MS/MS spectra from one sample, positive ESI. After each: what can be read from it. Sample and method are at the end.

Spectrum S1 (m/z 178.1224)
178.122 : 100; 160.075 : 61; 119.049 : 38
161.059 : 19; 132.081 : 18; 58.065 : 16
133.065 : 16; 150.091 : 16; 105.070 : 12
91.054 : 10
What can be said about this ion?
The ion is C11H16NO+. This scan alone may not settle the call. RT 1.8 min.
Possible structures for C11H16NO [M]+ (probability): (2-formylphenyl)methyl-trimethylazanium, C[N+](C)(C)Cc1ccccc1C=O (20%) | trimethyl(phenacyl)azanium, C[N+](C)(C)CC(=O)c1ccccc1 (3%) | other (77%)
Peak assignments: 178.122 = C11H16NO+ (precursor) | 150.091 = C9H12NO+ (loss of C2H4) | 133.065 = C9H9O+ (loss of C2H7N) | 132.081 = C9H10N+ (loss of C2H6O) | 119.049 = C8H7O+ (loss of C3H9N) | 105.070 = C8H9+ (loss of C3H7NO) | 91.054 = C7H7+ (loss of C4H9NO) | 58.065 = C3H8N+

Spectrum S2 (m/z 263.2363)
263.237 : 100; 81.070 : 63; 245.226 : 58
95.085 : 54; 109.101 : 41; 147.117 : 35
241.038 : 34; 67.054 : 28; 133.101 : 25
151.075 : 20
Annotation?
The ion is C18H31O+. RT 1.9 min.
Peak assignments: 263.237 = C18H31O+ (precursor) | 245.226 = C18H29+ (loss of H2O) | 147.117 = C11H15+ | 133.101 = C10H13+ | 109.101 = C8H13+ | 95.085 = C7H11+ | 81.070 = C6H9+ | 67.054 = C5H7+

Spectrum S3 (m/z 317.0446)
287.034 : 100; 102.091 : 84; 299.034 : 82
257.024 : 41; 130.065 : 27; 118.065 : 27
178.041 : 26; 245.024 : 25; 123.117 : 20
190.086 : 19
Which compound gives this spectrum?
Likely formula C13H14Cl2N2O3 ([M+H]+, ion C13H15Cl2N2O3+). RT 1.8 min.
Peak assignments: 299.034 = C13H13Cl2N2O2+ (loss of H2O) | 287.034 = C12H13Cl2N2O2+ (loss of CH2O) | 257.024 = C11H11Cl2N2O+ (loss of C2H4O2) | 245.024 = C10H11Cl2N2O+ (loss of C3H4O2) | 190.086 = C11H12NO2+ | 178.041 = C10H9ClN+ | 130.065 = C9H8N+ | 123.117 = C9H15+ | 118.065 = C8H8N+ | 102.091 = C5H12NO+

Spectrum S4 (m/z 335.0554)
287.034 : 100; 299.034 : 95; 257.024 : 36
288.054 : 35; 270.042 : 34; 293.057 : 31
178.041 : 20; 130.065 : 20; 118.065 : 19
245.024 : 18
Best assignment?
Likely formula C13H16Cl2N2O4 ([M+H]+, ion C13H17Cl2N2O4+). RT 1.7 min.
Possible structures for C13H16Cl2N2O4 [M+H]+ (probability): CC(=O)Nc1ccc(C(O)C(CO)NC(=O)C(Cl)Cl)cc1 (50%) | other (50%)
Peak assignments: 299.034 = C13H13Cl2N2O2+ (loss of 2 H2O) | 293.057 = C12H17Cl2NO3+• | 287.034 = C12H13Cl2N2O2+ (loss of CH4O2) | 257.024 = C11H11Cl2N2O+ (loss of C2H6O3) | 245.024 = C10H11Cl2N2O+ (loss of C3H6O3) | 178.041 = C10H9ClN+ | 130.065 = C9H8N+ | 118.065 = C8H8N+

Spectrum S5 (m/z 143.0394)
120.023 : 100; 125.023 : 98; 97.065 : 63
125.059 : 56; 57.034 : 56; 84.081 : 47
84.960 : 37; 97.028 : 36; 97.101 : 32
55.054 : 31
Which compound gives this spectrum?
Small ions: 97.065 C6H9O+. RT 1.9 min.

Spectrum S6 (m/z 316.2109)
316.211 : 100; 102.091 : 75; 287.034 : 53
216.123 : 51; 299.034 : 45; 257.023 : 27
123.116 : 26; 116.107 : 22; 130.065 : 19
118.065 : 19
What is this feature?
Tentatively COC(=O)CCC(=O)OCCN1C(C)(C)CC(O)CC1(C)C or a related isomer (C16H29NO5, [M+H]+). RT 1.6 min.
Possible structures for C16H29NO5 [M+H]+ (probability): COC(=O)CCC(=O)OCCN1C(C)(C)CC(O)CC1(C)C (12%) | C=C(CC(=O)OC)OOCCN1C(C)(C)CC(O)CC1(C)C (3%) | other (85%)
Peak assignments: 316.211 = C16H30NO5+ (precursor) | 216.123 = C10H18NO4+ | 130.065 = C9H8N+ | 123.116 = C9H15+ | 118.065 = C8H8N+ | 116.107 = C6H14NO+ | 102.091 = C5H12NO+

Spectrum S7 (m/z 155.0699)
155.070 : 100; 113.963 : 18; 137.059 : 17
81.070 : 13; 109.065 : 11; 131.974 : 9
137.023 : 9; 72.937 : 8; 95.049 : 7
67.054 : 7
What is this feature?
Likely formula C8H10O3 ([M+H]+, ion C8H11O3+). RT 1.8 min.
Peak assignments: 155.070 = C8H11O3+ (precursor) | 137.059 = C8H9O2+ (loss of H2O) | 109.065 = C7H9O+ (loss of CH2O2) | 95.049 = C6H7O+ (loss of C2H4O2) | 81.070 = C6H9+ (loss of C2H2O3) | 67.054 = C5H7+ (loss of C3H4O3)

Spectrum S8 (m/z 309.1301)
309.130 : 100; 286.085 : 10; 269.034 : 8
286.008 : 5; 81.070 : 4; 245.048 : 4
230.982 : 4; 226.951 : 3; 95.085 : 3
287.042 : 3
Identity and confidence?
The ion is C14H22NaO6+. This scan alone may not settle the call. RT 1.8 min.

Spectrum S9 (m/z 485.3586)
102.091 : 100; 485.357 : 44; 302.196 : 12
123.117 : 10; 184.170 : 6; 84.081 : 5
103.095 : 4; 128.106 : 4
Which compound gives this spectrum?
Likely CC1(C)CC(OC(=O)CCC(=O)OC2CC(C)(C)N(CCO)C(C)(C)C2)CC(C)(C)N1CCO (C26H48N2O6, [M+H]+). Class: Piperidines. RT 1.8 min.
Possible structures for C26H48N2O6 [M+H]+ (probability): CC1(C)CC(OC(=O)CCC(=O)OC2CC(C)(C)N(CCO)C(C)(C)C2)CC(C)(C)N1CCO (72%) | CCON1C(C)(C)CC(OC(=O)CCC(=O)OC2CC(C)(C)N(OCC)C(C)(C)C2)CC1(C)C (4%) | other (24%)
Peak assignments: 485.357 = C26H49N2O6+ (precursor) | 302.196 = C15H28NO5+ (piece *OC(=O)CCC(=O)OC1CC(C)(C)N(CCO)C(C)(C)C1) | 184.170 = C11H22NO+ (piece *C1CC(C)(C)N(CCO)C(C)(C)C1) | 123.117 = C9H15+ | 102.091 = C5H12NO+ | 84.081 = C5H10N+ tetrahydropyridinium (piperidine type)

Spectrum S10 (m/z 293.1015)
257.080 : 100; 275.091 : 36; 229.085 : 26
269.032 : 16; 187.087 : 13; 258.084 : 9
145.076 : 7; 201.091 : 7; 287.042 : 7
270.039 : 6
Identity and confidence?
Likely Altenuene, COc1cc(O)c2c(c1)C1=CC(O)C(O)CC1(C)OC2=O (C15H16O6, [M+H]+). RT 1.8 min.
Possible structures for C15H16O6 [M+H]+ (probability): Altenuene, COc1cc(O)c2c(c1)C1=CC(O)C(O)CC1(C)OC2=O (89%) | other (11%)
Peak assignments: 275.091 = C15H15O5+ (loss of H2O) | 257.080 = C15H13O4+ (loss of 2 H2O) | 229.085 = C14H13O3+ (loss of CH2O2 + H2O) | 201.091 = C13H13O2+ (loss of C2H4O4)

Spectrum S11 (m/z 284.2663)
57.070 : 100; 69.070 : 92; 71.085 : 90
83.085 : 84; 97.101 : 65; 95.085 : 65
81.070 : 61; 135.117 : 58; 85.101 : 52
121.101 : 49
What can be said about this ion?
Ion formula probably C18H35O2+. The selected precursor is its M+1 isotope peak. RT 1.9 min.

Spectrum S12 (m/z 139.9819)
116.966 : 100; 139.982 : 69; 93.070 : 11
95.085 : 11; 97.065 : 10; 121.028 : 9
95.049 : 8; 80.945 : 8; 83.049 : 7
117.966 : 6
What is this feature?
Unknown. RT 1.8 min.

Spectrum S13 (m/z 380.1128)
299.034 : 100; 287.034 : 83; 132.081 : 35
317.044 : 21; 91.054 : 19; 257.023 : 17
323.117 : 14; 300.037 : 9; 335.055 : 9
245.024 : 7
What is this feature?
Small ions: 132.081 C9H10N+, 91.054 C7H7+. Tentative formulas, best first: C16H23NNaO6S+ (81% of fragment height). RT 1.7 min.

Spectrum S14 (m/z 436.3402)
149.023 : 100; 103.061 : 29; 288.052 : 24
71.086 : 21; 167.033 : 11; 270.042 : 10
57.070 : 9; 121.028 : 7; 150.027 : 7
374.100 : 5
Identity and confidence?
The ion is C26H46NO4+. This scan alone may not settle the call. RT 2.0 min.
Possible structures for C26H42O4 [M+NH4]+ (probability): Dinonyl phthalate, CCCCCCCCCOC(=O)c1ccccc1C(=O)OCCCCCCCCC (16%) | 2-octadecoxycarbonylbenzoic acid, CCCCCCCCCCCCCCCCCCOC(=O)c1ccccc1C(=O)O (7%) | Octyl decyl phthalate, CCCCCCCCCCOC(=O)c1ccccc1C(=O)OCCCCCCCC (7%) | 1-O-heptyl 2-O-undecyl benzene-1,2-dicarboxylate, CCCCCCCCCCCOC(=O)c1ccccc1C(=O)OCCCCCCC (4%) | 2-O-heptan-4-yl 1-O-undecyl benzene-1,2-dicarboxylate, CCCCCCCCCCCOC(=O)c1ccccc1C(=O)OC(CCC)CCC (3%) | other (63%)
Peak assignments: 167.033 = C8H7O4+ | 149.023 = C8H5O3+ | 121.028 = C7H5O2+ | 71.086 = C5H11+ | 57.070 = C4H9+

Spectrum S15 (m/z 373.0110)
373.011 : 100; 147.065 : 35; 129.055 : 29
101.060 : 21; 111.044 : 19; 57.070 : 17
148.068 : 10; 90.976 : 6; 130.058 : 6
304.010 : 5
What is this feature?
Likely formula C13H16Cl2N2O4 ([M+K]+, ion C13H16Cl2KN2O4+). This ion alone may not settle the call. RT 1.7 min.
Peak assignments: 373.011 = C13H16Cl2KN2O4+ (precursor) | 147.065 = C6H11O4+ | 129.055 = C6H9O3+ | 111.044 = C6H7O2+ | 101.060 = C5H9O2+ | 57.070 = C4H9+

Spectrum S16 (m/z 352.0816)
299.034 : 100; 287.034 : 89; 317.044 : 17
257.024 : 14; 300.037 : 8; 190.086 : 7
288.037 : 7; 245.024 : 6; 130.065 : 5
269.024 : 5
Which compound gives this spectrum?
[M+NH4]+ of C13H16Cl2N2O4; best candidate, uncertain: CC(=O)Nc1ccc(C(O)C(CO)NC(=O)C(Cl)Cl)cc1. Class: Benzene and substituted derivatives. RT 1.9 min.
Possible structures for C13H16Cl2N2O4 [M+NH4]+ (probability): CC(=O)Nc1ccc(C(O)C(CO)NC(=O)C(Cl)Cl)cc1 (67%) | CC(=O)Nc1cccc(C(O)C(CO)NC(=O)C(Cl)Cl)c1 (in silico) (3%) | other (30%)
Peak assignments: 317.044 = C13H15Cl2N2O3+ (loss of H2O + NH3) | 299.034 = C13H13Cl2N2O2+ (loss of 2 H2O + NH3) | 287.034 = C12H13Cl2N2O2+ (loss of CH7NO2) | 269.024 = C12H11Cl2N2O+ (loss of CH9NO3) | 257.024 = C11H11Cl2N2O+ (loss of C2H9NO3) | 245.024 = C10H11Cl2N2O+ | 190.086 = C11H12NO2+ | 130.065 = C9H8N+

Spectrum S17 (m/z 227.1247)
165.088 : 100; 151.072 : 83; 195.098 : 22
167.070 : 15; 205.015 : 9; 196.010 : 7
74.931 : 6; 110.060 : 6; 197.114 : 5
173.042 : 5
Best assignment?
Neutral losses: CH4O to 195.098. RT 1.7 min.

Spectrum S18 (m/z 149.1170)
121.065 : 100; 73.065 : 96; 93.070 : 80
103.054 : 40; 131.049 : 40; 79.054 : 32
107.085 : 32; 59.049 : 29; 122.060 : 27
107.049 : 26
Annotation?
Likely formula C7H16O3 ([M+H]+, ion C7H17O3+). RT 1.7 min.

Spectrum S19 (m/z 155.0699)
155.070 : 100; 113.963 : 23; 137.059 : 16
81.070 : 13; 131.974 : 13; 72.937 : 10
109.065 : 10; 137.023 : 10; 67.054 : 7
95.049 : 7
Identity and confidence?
Likely formula C8H10O3 ([M+H]+, ion C8H11O3+). RT 1.9 min.
Peak assignments: 155.070 = C8H11O3+ (precursor) | 137.059 = C8H9O2+ (loss of H2O) | 109.065 = C7H9O+ (loss of CH2O2) | 95.049 = C6H7O+ (loss of C2H4O2) | 81.070 = C6H9+ (loss of C2H2O3) | 67.054 = C5H7+ (loss of C3H4O3)

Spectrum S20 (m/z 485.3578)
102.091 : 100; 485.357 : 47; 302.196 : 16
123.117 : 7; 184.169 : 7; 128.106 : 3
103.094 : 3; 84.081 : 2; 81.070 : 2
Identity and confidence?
Likely CC1(C)CC(OC(=O)CCC(=O)OC2CC(C)(C)N(CCO)C(C)(C)C2)CC(C)(C)N1CCO (C26H48N2O6, [M+H]+). RT 1.6 min.
Possible structures for C26H48N2O6 [M+H]+ (probability): CC1(C)CC(OC(=O)CCC(=O)OC2CC(C)(C)N(CCO)C(C)(C)C2)CC(C)(C)N1CCO (72%) | CCON1C(C)(C)CC(OC(=O)CCC(=O)OC2CC(C)(C)N(OCC)C(C)(C)C2)CC1(C)C (4%) | other (24%)
Peak assignments: 485.357 = C26H49N2O6+ (precursor) | 302.196 = C15H28NO5+ (piece *OC(=O)CCC(=O)OC1CC(C)(C)N(CCO)C(C)(C)C1) | 184.169 = C11H22NO+ (piece *C1CC(C)(C)N(CCO)C(C)(C)C1) | 123.117 = C9H15+ | 102.091 = C5H12NO+

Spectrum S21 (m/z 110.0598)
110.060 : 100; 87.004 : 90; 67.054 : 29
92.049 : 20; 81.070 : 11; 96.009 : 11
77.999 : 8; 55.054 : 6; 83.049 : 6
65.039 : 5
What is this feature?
Likely formula C6H7NO ([M+H]+, ion C6H8NO+). RT 1.8 min.

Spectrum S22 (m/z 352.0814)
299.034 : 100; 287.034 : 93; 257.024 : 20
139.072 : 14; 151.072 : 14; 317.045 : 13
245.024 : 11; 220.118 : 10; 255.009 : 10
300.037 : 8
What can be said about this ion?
[M+NH4]+ of C13H16Cl2N2O4; best candidate, uncertain: CC(=O)Nc1ccc(C(O)C(CO)NC(=O)C(Cl)Cl)cc1. Class: Benzene and substituted derivatives. RT 2.1 min.
Possible structures for C13H16Cl2N2O4 [M+NH4]+ (probability): CC(=O)Nc1ccc(C(O)C(CO)NC(=O)C(Cl)Cl)cc1 (64%) | CC(=O)Nc1cccc(C(O)C(CO)NC(=O)C(Cl)Cl)c1 (in silico) (3%) | other (33%)
Peak assignments: 317.045 = C13H15Cl2N2O3+ (loss of H2O + NH3) | 299.034 = C13H13Cl2N2O2+ (loss of 2 H2O + NH3) | 287.034 = C12H13Cl2N2O2+ (loss of CH7NO2) | 257.024 = C11H11Cl2N2O+ (loss of C2H9NO3) | 255.009 = C11H9Cl2N2O+ (loss of C2H11NO3) | 245.024 = C10H11Cl2N2O+

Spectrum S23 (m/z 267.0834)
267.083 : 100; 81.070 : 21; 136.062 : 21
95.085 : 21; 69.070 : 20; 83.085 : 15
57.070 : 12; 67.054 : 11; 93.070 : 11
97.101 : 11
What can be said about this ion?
Ion formula probably C11H16NaO6+. This ion alone may not settle the call. RT 1.9 min.
Peak assignments: 267.083 = C11H16NaO6+ (precursor) | 97.101 = C7H13+ | 95.085 = C7H11+ | 93.070 = C7H9+ | 83.085 = C6H11+ | 81.070 = C6H9+ | 69.070 = C5H9+ | 67.054 = C5H7+ | 57.070 = C4H9+

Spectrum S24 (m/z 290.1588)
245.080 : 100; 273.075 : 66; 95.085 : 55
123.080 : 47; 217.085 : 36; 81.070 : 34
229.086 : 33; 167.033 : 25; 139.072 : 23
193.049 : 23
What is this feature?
The ion is C13H24NO6+. This scan alone may not settle the call. Much of the strong signal is not assigned to this ion. RT 2.0 min.

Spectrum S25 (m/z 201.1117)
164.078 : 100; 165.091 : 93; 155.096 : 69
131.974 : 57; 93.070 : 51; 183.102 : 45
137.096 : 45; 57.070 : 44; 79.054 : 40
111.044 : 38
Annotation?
Likely formula C10H16O4 ([M+H]+, ion C10H17O4+). RT 1.9 min.

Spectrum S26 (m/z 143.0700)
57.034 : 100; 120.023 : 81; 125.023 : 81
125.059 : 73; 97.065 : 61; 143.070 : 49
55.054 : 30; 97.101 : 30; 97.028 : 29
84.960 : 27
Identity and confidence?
Neutral losses: H2O to 125.059, CH2O2 to 97.065, C2H6O to 97.028. Small ions: 125.059 C7H9O2+, 97.065 C6H9O+, 97.028 C5H5O2+, 57.034 C3H5O+, 55.054 C4H7+. RT 1.8 min.

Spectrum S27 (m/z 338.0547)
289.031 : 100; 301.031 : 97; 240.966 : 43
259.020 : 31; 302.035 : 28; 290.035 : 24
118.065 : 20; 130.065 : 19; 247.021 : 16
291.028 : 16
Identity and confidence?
Reads as inorganic or metal-containing ion. This scan alone may not settle the call. RT 1.9 min.

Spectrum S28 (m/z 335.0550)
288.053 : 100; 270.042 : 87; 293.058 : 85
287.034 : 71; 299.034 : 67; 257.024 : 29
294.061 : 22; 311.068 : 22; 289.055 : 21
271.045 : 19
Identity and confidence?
Likely formula C13H16Cl2N2O4 ([M+H]+, ion C13H17Cl2N2O4+). RT 1.9 min.
Possible structures for C13H16Cl2N2O4 [M+H]+ (probability): CC(=O)Nc1ccc(C(O)C(CO)NC(=O)C(Cl)Cl)cc1 (50%) | other (50%)
Peak assignments: 299.034 = C13H13Cl2N2O2+ (loss of 2 H2O) | 293.058 = C12H17Cl2NO3+• | 287.034 = C12H13Cl2N2O2+ (loss of CH4O2) | 257.024 = C11H11Cl2N2O+ (loss of C2H6O3)

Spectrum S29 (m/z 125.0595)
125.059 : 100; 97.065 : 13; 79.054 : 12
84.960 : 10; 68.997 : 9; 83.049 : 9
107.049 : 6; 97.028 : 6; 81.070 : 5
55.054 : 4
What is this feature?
Neutral losses: CO to 97.065, C2H2O to 83.049, CH2O2 to 79.054, C4H8 to 68.997. Small ions: 107.049 C7H7O+, 97.065 C6H9O+, 97.028 C5H5O2+, 83.049 C5H7O+, 81.070 C6H9+, 79.054 C6H7+, 55.054 C4H7+. RT 1.6 min.

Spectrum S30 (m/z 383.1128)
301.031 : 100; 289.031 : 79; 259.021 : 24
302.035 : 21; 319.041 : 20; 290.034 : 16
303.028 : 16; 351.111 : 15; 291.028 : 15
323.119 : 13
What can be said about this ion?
Unassigned. RT 1.8 min.

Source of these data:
Organism: Alternaria
Instrument: Q Exactive
Study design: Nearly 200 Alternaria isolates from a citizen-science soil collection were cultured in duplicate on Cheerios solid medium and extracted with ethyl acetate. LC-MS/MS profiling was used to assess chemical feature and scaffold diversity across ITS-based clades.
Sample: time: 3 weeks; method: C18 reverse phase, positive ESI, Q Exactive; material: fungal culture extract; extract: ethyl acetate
Project: Chemical and Genetic Fungal Diversity
